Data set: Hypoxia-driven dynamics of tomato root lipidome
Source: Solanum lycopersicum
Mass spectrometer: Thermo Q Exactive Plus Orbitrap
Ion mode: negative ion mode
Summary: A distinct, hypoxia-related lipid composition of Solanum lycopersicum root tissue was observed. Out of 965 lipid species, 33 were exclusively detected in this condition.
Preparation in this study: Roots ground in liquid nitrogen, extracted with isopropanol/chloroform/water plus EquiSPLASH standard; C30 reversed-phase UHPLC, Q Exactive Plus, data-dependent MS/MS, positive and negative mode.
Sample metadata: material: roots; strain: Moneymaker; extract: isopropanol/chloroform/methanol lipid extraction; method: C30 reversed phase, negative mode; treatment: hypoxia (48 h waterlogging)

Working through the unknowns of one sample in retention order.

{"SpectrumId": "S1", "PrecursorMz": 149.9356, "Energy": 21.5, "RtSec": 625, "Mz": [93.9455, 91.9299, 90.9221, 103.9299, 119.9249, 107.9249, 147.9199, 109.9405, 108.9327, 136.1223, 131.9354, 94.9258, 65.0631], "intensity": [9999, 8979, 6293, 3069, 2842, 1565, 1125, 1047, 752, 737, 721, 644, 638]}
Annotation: Likely inorganic or metal-containing ion.

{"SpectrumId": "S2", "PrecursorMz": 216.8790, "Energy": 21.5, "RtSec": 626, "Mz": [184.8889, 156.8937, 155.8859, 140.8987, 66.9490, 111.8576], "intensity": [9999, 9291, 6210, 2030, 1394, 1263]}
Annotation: Likely inorganic or metal-containing ion.

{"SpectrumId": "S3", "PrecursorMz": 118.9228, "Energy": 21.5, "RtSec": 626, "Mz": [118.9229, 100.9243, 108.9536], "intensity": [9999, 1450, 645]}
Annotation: Likely inorganic or metal-containing ion. A better scan would help confirm this. The spectrum may be mixed.

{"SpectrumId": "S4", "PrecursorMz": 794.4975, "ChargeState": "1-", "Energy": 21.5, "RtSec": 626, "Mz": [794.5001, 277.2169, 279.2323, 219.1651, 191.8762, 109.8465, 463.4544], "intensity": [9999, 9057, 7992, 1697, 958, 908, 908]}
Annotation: Tentatively the lipid PE 36:6 (C41H70NO8P, [M+CH3COO]-). Another ion of the same compound would help confirm this.
Assigned peaks: m/z 794.5001 precursor; m/z 279.2323 C18H31O2-; m/z 277.2169 C18H29O2-

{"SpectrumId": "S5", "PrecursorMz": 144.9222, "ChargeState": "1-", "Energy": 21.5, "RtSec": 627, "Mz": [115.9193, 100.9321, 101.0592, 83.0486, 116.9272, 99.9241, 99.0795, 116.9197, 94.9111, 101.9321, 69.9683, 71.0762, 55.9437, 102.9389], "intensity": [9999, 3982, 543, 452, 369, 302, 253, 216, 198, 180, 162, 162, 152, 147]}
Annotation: Likely inorganic or metal-containing ion.

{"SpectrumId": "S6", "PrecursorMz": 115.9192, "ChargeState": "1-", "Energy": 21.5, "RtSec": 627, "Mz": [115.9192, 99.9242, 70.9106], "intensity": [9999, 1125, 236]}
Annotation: Likely inorganic or metal-containing ion. A better scan would help confirm this.

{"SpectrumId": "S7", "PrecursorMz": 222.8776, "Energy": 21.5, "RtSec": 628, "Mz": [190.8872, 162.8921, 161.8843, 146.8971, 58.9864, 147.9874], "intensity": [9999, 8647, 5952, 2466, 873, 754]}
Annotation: Likely inorganic or metal-containing ion.

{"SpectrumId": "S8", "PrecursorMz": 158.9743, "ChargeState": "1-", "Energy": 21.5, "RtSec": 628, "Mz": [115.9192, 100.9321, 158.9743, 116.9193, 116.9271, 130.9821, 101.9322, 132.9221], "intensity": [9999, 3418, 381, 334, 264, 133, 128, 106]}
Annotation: Likely inorganic or metal-containing ion.
